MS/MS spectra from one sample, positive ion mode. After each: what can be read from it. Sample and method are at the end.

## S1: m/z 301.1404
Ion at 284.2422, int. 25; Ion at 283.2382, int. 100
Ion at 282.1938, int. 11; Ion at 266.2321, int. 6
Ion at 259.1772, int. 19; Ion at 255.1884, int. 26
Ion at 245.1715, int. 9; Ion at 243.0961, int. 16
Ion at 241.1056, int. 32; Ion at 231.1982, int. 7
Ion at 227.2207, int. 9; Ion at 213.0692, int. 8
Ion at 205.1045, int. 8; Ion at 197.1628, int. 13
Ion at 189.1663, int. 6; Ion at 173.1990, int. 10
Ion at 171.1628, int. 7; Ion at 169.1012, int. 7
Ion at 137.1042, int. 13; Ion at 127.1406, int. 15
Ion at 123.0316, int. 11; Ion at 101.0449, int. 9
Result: Ion formula probably C16H22NaO4+. This scan alone may not settle the call. Some main peaks are unassigned, so the spectrum may be mixed. Retention time: 10.4 min.

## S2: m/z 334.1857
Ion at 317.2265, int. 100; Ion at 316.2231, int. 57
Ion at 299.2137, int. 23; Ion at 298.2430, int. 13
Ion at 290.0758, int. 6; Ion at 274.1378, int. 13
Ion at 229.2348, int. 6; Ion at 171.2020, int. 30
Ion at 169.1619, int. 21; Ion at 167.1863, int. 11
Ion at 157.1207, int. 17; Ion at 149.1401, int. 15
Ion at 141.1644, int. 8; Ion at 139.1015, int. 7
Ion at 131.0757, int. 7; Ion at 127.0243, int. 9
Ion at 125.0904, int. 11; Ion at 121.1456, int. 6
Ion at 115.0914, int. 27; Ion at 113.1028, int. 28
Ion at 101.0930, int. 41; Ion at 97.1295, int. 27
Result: Ion formula C15H28NO7+; adduct and structure open. This scan alone may not settle the call. Some main peaks are unassigned, so the spectrum may be mixed. Retention time: 10.4 min.

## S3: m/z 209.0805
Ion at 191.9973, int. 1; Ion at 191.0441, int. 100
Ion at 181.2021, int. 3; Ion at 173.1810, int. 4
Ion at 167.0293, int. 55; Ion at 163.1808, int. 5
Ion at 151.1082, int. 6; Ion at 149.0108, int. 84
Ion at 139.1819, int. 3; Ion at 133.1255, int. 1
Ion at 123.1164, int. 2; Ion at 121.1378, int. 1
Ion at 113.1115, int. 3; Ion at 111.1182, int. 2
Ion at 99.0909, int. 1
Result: Ion formula probably C11H13O4+. This scan alone may not settle the call. Some main peaks are unassigned, so the spectrum may be mixed. Retention time: 10.5 min.

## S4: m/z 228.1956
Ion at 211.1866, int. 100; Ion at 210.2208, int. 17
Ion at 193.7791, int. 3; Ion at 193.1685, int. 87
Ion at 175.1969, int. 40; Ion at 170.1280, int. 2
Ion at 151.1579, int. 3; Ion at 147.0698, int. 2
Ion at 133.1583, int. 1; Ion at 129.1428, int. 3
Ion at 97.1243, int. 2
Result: Ion formula probably C13H26NO2+. This scan alone may not settle the call. Some main peaks are unassigned, so the spectrum may be mixed. Retention time: 10.6 min.

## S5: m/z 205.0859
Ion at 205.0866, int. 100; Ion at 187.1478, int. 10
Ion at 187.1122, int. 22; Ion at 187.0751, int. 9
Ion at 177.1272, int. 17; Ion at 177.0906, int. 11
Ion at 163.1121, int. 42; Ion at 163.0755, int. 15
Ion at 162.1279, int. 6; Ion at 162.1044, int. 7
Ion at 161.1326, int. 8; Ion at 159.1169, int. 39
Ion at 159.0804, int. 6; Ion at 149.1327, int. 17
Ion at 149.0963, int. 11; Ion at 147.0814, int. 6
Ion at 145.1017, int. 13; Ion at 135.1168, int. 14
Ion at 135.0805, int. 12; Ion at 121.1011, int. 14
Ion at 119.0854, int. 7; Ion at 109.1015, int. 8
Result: Ion formula probably C12H13O3+. This scan alone may not settle the call. Retention time: 10.6 min.

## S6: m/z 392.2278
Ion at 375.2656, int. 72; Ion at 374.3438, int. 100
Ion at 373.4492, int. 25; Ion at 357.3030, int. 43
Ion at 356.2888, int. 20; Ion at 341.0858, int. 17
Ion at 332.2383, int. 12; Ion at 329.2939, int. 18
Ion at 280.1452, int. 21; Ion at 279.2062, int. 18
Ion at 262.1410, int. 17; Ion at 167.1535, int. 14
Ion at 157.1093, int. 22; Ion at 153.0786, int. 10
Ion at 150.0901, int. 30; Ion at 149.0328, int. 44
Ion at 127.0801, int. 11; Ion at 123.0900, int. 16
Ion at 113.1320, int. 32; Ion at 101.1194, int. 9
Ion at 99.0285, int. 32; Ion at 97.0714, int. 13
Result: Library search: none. Formula: undetermined. Small ions: 167.1535 C10H19N2+, 113.1320 C8H17+. Retention time: 10.7 min.

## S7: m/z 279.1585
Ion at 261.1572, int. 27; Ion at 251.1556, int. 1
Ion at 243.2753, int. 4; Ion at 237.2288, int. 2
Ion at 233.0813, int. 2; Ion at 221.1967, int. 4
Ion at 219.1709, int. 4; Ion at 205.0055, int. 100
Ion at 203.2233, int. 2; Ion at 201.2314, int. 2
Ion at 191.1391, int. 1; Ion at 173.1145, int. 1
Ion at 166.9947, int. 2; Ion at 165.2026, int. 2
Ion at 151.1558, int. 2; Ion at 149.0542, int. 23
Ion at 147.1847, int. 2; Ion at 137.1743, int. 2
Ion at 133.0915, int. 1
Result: Ion formula C16H23O4+; adduct and structure open. This scan alone may not settle the call. Some main peaks are unassigned, so the spectrum may be mixed. Retention time: 10.7 min.

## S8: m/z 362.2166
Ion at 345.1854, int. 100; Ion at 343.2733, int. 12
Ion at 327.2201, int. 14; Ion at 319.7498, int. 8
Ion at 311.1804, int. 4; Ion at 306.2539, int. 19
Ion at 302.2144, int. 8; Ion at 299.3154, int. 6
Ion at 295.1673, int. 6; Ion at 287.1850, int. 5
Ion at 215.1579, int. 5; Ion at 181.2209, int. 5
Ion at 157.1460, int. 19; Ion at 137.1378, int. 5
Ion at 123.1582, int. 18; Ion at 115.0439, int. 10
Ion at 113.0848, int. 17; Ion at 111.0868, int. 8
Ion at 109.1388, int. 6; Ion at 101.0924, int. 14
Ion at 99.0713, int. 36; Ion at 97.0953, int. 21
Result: Ion formula C17H32NO7+; adduct and structure open. This scan alone may not settle the call. Retention time: 10.7 min.

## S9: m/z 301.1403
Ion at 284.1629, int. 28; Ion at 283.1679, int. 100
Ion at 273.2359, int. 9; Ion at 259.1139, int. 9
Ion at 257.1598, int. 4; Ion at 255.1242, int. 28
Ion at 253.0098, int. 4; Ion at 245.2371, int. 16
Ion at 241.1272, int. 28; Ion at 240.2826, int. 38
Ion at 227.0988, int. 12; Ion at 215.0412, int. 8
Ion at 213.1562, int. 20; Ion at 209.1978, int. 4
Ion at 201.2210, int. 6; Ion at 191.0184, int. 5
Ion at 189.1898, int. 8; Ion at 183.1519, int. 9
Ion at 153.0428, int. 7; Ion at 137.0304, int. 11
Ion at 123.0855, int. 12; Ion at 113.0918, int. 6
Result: Ion formula probably C16H22NaO4+. This scan alone may not settle the call. Some main peaks are unassigned, so the spectrum may be mixed. Retention time: 10.8 min.

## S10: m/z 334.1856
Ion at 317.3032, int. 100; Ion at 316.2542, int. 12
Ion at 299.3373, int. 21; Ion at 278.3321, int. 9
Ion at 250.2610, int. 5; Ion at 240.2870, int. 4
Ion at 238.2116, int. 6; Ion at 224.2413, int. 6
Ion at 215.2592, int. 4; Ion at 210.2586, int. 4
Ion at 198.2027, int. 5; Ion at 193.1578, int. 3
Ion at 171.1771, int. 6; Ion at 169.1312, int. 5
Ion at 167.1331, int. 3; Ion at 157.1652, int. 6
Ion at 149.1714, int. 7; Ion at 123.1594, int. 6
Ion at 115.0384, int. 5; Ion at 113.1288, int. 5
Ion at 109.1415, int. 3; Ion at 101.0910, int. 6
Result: Ion formula probably C15H28NO7+. This scan alone may not settle the call. Some main peaks are unassigned, so the spectrum may be mixed. Retention time: 10.8 min.

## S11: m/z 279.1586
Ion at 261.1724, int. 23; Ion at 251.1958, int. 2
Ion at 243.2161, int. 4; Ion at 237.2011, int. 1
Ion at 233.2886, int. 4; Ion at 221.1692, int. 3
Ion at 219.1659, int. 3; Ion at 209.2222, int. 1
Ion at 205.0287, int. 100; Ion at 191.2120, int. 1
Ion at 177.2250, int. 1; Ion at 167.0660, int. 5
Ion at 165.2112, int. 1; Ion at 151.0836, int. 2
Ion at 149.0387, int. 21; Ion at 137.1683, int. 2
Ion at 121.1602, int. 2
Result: Ion formula C16H23O4+; adduct and structure open. This scan alone may not settle the call. Some main peaks are unassigned, so the spectrum may be mixed. Retention time: 11.1 min.

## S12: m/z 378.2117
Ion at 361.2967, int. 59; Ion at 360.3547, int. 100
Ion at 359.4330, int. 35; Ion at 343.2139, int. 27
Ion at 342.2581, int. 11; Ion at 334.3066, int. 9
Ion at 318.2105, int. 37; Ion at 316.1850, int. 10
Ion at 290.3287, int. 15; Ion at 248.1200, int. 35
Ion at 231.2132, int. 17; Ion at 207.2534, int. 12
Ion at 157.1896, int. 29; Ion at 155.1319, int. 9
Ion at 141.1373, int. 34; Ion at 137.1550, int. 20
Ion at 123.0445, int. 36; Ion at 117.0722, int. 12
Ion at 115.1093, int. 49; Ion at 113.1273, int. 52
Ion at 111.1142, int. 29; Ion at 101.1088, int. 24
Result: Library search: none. Formula: undetermined. Small ions: 123.0445 C7H7O2+. Retention time: 11.1 min.

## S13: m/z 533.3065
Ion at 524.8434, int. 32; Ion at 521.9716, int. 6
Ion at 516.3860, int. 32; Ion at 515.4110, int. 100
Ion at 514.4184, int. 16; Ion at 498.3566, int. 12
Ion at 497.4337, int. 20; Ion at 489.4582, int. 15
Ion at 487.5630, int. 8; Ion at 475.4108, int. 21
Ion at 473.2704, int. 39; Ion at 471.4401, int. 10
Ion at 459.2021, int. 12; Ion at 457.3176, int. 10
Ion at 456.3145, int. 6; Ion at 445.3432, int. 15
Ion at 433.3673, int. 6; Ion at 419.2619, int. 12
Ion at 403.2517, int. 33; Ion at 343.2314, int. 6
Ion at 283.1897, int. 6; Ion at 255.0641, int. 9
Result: Ion formula probably C28H46NaO8+. This scan alone may not settle the call. Some main peaks are unassigned, so the spectrum may be mixed. Retention time: 11.2 min.

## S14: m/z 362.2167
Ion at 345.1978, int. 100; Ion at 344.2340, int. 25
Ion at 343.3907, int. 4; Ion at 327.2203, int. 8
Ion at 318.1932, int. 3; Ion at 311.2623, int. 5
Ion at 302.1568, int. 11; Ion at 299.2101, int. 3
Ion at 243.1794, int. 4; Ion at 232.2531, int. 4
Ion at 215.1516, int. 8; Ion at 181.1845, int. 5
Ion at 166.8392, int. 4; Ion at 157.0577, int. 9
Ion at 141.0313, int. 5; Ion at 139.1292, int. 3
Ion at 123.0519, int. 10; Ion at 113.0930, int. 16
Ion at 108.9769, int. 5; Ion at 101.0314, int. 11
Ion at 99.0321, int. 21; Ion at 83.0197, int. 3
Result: Ion formula C17H32NO7+; adduct and structure open. This scan alone may not settle the call. Some main peaks are unassigned, so the spectrum may be mixed. Retention time: 11.3 min.

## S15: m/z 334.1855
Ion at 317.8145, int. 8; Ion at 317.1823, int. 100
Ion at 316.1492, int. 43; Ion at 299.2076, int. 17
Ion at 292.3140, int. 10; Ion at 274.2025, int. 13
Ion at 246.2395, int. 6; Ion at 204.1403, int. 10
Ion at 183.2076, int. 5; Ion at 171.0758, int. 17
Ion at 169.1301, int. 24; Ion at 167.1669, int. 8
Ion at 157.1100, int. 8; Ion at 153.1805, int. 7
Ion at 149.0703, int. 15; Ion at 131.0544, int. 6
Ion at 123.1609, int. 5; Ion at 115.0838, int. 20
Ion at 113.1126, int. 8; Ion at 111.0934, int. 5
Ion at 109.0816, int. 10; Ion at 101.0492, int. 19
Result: Ion formula probably C15H28NO7+. This scan alone may not settle the call. Retention time: 11.3 min.

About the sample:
Organism: Homo sapiens
Mass spectrometer: LTQ Orbitrap Velos
Treatment: mock infection (no virus)
Time: 72 h
Method: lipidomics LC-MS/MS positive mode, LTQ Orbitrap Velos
Extract: chloroform/methanol lipid phase (MPLEx)
Material: hepatocarcinoma cell line cells
Dataset: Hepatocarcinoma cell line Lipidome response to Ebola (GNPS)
Tags: omics, lipidomics, Ebola
